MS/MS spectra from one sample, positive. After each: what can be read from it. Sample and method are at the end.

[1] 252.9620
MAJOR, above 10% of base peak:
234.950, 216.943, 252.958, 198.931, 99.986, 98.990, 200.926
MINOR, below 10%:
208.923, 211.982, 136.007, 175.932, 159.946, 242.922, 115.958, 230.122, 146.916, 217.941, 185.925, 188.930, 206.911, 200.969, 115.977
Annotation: Precursor loses H2O to 234.950, 3 H2O to 198.931. Eluted at 2.8 min.

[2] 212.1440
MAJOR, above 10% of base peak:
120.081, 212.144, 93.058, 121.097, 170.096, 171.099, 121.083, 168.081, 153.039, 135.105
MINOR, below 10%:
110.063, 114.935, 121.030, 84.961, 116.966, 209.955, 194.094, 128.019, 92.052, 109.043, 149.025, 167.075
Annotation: Ion C15H18N+, likely [M+H]+ of C15H17N; structure open. Confidence 0.83. Eluted at 7.2 min.
Chance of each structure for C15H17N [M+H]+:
N-phenyl-4-propan-2-ylaniline, CC(C)c1ccc(Nc2ccccc2)cc1: 0.31
none of these: 0.69
Peak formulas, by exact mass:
212.144 C15H18N+ precursor
170.096 C12H12N+ (C3H6 lost)
168.081 C12H10N+ (C3H8 lost)
120.081 C8H10N+ (C7H8 lost)

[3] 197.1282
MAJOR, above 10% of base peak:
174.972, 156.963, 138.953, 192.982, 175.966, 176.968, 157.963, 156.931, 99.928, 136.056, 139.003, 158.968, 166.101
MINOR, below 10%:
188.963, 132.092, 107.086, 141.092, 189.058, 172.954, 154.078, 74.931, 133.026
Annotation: Unknown. Eluted at 5.5 min.

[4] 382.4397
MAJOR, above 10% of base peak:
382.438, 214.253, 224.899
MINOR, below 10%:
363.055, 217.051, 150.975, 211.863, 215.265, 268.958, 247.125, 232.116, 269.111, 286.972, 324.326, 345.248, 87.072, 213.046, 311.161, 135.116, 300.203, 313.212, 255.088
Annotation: Tentative composition C26H56N+. Eluted at 8.4 min.

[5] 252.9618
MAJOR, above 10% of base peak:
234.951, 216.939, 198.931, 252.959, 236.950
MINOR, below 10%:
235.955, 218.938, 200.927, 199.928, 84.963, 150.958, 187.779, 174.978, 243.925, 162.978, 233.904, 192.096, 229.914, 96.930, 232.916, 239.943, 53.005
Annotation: Reads as inorganic or metal-containing ion. Confidence 0.80. Eluted at 1.4 min.

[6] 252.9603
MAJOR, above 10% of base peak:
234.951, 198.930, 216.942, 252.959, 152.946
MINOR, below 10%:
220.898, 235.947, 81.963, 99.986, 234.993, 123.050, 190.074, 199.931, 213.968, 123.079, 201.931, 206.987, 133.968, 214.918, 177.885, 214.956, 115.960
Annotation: Reads as inorganic or metal-containing ion. A better scan would help confirm this. Confidence 0.77. Eluted at 2.3 min.

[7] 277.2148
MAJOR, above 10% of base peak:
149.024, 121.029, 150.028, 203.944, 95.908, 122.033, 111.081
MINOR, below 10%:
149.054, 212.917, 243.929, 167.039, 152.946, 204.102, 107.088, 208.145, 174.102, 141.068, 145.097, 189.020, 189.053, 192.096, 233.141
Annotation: The ion is C18H29O2+. A better scan would help confirm this. Much of the strong signal is not assigned to this ion. Eluted at 7.4 min.

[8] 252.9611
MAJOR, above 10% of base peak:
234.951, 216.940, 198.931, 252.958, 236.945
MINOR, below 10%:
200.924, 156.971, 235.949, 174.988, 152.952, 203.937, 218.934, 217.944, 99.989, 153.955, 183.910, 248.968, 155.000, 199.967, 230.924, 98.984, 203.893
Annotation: Reads as inorganic or metal-containing ion. Confidence 0.80. Eluted at 1.3 min.

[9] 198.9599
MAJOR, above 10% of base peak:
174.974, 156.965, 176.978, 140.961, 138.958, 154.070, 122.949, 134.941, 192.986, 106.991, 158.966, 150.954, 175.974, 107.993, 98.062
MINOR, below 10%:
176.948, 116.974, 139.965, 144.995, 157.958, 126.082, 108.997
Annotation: No annotation. Eluted at 1.5 min.

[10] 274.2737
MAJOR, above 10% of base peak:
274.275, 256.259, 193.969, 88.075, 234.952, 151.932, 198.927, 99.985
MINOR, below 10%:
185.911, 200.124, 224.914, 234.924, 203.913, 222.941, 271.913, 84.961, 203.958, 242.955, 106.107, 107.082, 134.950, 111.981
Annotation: Tentative composition C16H36NO2+. Eluted at 5.2 min.

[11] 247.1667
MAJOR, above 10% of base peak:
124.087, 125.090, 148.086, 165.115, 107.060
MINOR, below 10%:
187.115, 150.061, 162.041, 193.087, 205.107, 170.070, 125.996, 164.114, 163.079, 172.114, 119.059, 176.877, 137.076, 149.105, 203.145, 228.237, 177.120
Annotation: Tentative composition C12H19N6+. A better scan would help confirm this. Confidence 0.86. Eluted at 9.5 min.
Peak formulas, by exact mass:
165.115 C8H13N4+ (C4H6N2 lost)
148.086 C8H10N3+ (C4H9N3 lost)
124.087 C6H10N3+
119.059 C7H7N2+
107.060 C6H7N2+

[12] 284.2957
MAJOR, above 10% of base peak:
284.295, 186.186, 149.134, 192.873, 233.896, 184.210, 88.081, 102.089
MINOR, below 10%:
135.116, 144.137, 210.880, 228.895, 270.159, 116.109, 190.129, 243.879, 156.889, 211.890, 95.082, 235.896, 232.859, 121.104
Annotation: Tentative composition C18H38NO+. Eluted at 8.8 min.

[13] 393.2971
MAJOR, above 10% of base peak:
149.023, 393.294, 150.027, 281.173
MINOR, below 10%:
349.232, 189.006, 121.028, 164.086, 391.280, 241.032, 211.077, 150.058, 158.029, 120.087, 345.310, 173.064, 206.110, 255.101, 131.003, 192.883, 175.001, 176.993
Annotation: Tentative composition C22H42NaO4+. The call may need more than this one scan. Eluted at 9.5 min.

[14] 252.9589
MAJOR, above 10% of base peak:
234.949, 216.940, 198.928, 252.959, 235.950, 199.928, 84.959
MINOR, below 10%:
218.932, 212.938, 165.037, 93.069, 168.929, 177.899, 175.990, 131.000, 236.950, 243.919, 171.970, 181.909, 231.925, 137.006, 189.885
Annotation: Precursor loses H2O to 234.949, 3 H2O to 198.928. Tentative formulas, best first: C7H7Cl2N2O2S+ (60% of fragment height); C9H6BrN2O2+ (43% of fragment height). Eluted at 2.5 min.

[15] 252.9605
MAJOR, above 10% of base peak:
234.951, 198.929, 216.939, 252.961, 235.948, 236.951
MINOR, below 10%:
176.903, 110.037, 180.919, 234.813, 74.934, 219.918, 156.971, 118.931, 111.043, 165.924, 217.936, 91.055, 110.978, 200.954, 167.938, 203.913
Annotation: Reads as inorganic or metal-containing ion. A better scan would help confirm this. Confidence 0.77. Eluted at 2.3 min.

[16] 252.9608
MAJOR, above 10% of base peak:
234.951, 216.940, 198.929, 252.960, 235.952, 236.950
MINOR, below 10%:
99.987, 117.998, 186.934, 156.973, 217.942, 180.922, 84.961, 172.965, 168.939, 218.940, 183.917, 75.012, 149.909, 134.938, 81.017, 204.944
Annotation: Reads as inorganic or metal-containing ion. A better scan would help confirm this. Confidence 0.72. Eluted at 1.5 min.

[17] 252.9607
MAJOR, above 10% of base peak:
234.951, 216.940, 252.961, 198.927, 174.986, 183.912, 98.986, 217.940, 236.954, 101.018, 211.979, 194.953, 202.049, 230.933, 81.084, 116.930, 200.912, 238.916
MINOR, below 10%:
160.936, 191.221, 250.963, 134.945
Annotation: Precursor loses H2O to 234.951, 2 H2O to 216.940. Eluted at 2.6 min.

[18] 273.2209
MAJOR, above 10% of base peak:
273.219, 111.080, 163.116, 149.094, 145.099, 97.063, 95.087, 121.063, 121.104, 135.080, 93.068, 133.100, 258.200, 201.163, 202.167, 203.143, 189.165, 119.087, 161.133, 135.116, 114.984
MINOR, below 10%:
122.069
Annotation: The ion is C19H29O+. Eluted at 8.3 min.

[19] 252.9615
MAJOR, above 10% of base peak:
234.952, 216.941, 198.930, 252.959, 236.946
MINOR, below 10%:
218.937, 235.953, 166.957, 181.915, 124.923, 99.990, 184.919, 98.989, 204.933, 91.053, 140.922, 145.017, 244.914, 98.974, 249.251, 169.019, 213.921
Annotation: Reads as inorganic or metal-containing ion. Confidence 0.80. Eluted at 1.7 min.

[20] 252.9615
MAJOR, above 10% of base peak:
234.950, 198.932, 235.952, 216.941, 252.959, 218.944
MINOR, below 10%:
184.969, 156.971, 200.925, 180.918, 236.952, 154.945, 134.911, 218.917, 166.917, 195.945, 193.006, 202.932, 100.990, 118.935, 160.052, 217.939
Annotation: Reads as inorganic or metal-containing ion. A better scan would help confirm this. Confidence 0.78. Eluted at 1.1 min.

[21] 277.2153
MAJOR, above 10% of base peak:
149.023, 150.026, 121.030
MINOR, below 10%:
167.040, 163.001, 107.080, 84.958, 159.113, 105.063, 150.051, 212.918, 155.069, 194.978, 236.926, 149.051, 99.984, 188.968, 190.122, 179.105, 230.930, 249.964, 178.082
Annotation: The ion is C18H29O2+. A better scan would help confirm this. Much of the strong signal is not assigned to this ion. Eluted at 7.4 min.

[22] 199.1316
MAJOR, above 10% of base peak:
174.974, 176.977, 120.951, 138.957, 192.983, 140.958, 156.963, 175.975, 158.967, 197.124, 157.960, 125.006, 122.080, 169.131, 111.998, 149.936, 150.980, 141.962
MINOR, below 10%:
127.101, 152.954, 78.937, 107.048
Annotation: Not annotated. Eluted at 3.7 min.

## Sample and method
Instrument: maXis
Run type: blank
Method: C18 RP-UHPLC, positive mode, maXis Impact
Study: Breast Milk metabolomics - Solvent Screen
